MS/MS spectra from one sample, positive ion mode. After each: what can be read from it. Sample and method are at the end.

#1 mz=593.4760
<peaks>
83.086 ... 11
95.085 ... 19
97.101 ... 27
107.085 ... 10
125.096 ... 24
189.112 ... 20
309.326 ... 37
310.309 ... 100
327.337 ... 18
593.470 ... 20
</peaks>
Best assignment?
Fragments with one fitting formula: 107.085 C8H11+, 97.101 C7H13+, 95.085 C7H11+, 83.086 C6H11+. Formula: undetermined. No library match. Observed at 9.4 min.

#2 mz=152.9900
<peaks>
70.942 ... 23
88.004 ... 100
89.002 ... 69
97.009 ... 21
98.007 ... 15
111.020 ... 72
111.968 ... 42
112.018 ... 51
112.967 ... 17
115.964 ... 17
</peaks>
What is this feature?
Reads as inorganic or metal-containing ion. A better scan would help confirm this. Estimated probability 0.78. Observed at 11.9 min.

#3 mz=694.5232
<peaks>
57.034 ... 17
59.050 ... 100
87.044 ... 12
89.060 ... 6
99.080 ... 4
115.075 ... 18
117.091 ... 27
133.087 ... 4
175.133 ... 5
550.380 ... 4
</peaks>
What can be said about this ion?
Tentative formulas, best first: C40H72NO8+, score 0.54; C38H73NNaO8+, score 0.21. If right, neutral C40H71NO8, [M+H]+. Under C40H72NO8+: main product ions: 175.133 C9H19O3+, 117.091 C6H13O2+, 115.075 C6H11O2+, 99.080 C6H11O+, 87.044 C4H7O2+, 59.050 C3H7O+, 57.034 C3H5O+. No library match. Observed at 8.8 min.

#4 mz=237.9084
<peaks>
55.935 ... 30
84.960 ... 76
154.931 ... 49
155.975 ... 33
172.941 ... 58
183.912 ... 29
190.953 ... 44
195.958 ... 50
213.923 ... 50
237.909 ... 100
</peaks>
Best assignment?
Reads as inorganic or metal-containing ion. Estimated probability 0.80. Observed at 12.3 min.

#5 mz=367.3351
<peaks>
71.086 ... 12 C5H11+
80.948 ... 12
81.070 ... 17 C6H9+
83.086 ... 13 C6H11+
95.085 ... 18 C7H11+
133.101 ... 13 C10H13+
145.101 ... 33 C11H13+
147.117 ... 12 C11H15+
183.185 ... 36
367.335 ... 100 precursor
</peaks>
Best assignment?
The ion is C27H43+. Likely class: Steroids and steroid derivatives. Estimated probability 0.92. Observed at 11.8 min.
Chance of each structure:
  4beta-hydroxy-cholesterol (LMST01010014), CC(C)CCCC(C)C1CCC2C3CC=C4C(O)C(O)CCC4(C)C3CCC12C as [M+H-2H2O]+ (35%)
  CC(C)CCCC(C)C1CCC2C3=CC=C4CC=CCC4(C)C3CCC21C as [M+H]+ (8%)
  7alpha-Hydroxycholesterol, CC(C)CCCC(C)C1CCC2C3C(O)C=C4CC(O)CCC4(C)C3CCC12C as [M+H-2H2O]+ (7%)
  5Alpha-Cholestan-3Beta-Ol-6-One, CC(C)CCCC(C)C1CCC2C3CC(=O)C4CC(O)CCC4(C)C3CCC12C as [M+H-2H2O]+ (6%)
  19-Hydroxycholesterol, CC(C)CCCC(C)C1CCC2C3CC=C4CC(O)CCC4(CO)C3CCC12C as [M+H-2H2O]+ (4%)
  other (40%)

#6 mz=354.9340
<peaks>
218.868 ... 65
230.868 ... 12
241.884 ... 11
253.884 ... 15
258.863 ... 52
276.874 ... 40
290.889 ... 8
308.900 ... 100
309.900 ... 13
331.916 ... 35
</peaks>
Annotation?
Reads as inorganic or metal-containing ion. Estimated probability 0.80. Observed at 11.8 min.

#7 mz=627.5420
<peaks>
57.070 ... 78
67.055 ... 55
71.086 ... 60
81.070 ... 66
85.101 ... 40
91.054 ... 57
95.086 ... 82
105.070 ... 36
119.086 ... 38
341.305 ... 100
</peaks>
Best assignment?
Fragments with one fitting formula: 119.086 C9H11+, 105.070 C8H9+, 95.086 C7H11+, 91.054 C7H7+, 85.101 C6H13+, 81.070 C6H9+, 71.086 C5H11+, 67.055 C5H7+, 57.070 C4H9+. Commonly read as 91.054 (benzyl or tropylium), though other structures fit. Tentative formulas, best first: C35H71N4O5+, score 0.20. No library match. Observed at 11.8 min.

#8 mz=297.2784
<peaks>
57.070 ... 14 C4H9+
69.070 ... 18 C5H9+
81.070 ... 16 C6H9+
83.086 ... 18 C6H11+
95.086 ... 12 C7H11+
97.101 ... 7 C7H13+
109.101 ... 13 C8H13+
135.117 ... 14 C10H15+
149.133 ... 13 C11H17+
256.263 ... 100
</peaks>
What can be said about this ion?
The ion is C19H37O2+. Estimated probability 1.00. Observed at 8.8 min.

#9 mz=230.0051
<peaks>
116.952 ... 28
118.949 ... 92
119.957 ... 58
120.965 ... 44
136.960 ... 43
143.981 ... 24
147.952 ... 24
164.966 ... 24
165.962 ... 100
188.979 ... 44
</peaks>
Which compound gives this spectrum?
Reads as inorganic or metal-containing ion. Estimated probability 0.80. Observed at 9.7 min.

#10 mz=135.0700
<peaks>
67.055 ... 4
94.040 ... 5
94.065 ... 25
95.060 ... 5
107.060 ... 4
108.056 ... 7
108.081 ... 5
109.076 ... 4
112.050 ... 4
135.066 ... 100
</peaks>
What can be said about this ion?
Fragments with one fitting formula: 67.055 C5H7+. Formula: undetermined. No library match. Observed at 11.7 min.

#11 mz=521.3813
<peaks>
51.042 ... 5
57.070 ... 10 C4H9+
59.050 ... 7 C3H7O+
87.044 ... 11 C4H7O2+
95.085 ... 11 C7H11+
103.855 ... 7
117.884 ... 7
177.054 ... 34 C10H9O3+
440.383 ... 7
521.381 ... 100 precursor
</peaks>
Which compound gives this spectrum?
Likely formula C29H54O6 ([M+Na]+, ion C29H54NaO6+). This ion alone may not settle the call. Estimated probability 0.89. Observed at 9.4 min.

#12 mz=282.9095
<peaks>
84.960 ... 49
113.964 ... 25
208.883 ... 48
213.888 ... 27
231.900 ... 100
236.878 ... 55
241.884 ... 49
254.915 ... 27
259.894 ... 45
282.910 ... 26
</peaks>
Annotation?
Reads as inorganic or metal-containing ion. Estimated probability 0.80. Observed at 12.0 min.

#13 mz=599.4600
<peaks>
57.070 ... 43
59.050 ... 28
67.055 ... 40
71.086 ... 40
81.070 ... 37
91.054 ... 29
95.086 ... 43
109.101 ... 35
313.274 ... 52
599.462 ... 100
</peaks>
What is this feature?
Fragments with one fitting formula: 109.101 C8H13+, 95.086 C7H11+, 91.054 C7H7+, 81.070 C6H9+, 71.086 C5H11+, 67.055 C5H7+, 59.050 C3H7O+, 57.070 C4H9+. Commonly read as 91.054 (benzyl or tropylium), though other structures fit. Tentative formulas, best first: C33H63N2O7+, score 0.09. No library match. Observed at 8.8 min.

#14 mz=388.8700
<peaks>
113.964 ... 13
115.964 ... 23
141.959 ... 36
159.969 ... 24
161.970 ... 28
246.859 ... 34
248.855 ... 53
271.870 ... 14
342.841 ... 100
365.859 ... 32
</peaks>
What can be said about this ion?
Reads as inorganic or metal-containing ion. Estimated probability 0.80. Observed at 11.9 min.

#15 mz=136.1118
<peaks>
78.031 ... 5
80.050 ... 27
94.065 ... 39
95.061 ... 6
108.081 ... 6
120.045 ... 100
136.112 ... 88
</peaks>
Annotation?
The ion is C9H14N+. Observed at 10.1 min.

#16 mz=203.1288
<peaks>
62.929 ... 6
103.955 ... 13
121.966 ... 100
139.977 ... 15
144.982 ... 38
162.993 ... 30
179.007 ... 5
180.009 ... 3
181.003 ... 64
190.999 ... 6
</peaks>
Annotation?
The ion is C11H15N4+. This ion alone may not settle the call. Much of the strong signal is not assigned to this ion. Observed at 11.8 min.

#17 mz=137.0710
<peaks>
68.050 ... 10 C4H6N+
69.045 ... 14 C3H5N2+
95.060 ... 35 C5H7N2+
96.045 ... 13 C5H6NO+
96.056 ... 35
109.076 ... 23 C6H9N2+
110.060 ... 11 C6H8NO+
110.071 ... 33
110.096 ... 30
137.071 ... 100 precursor
</peaks>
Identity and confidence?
The ion is C7H9N2O+. Estimated probability 0.99. Observed at 11.7 min.

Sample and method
Source: Mus musculus
Acquired on: Q Exactive
Method: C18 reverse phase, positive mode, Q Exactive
Strain: C57BL/6N
Treatment: control (no sleep deprivation)
Extract: methanol-water (4:1)
Material: serum
Health: healthy
Data set: ONR Primary - plasma
Repository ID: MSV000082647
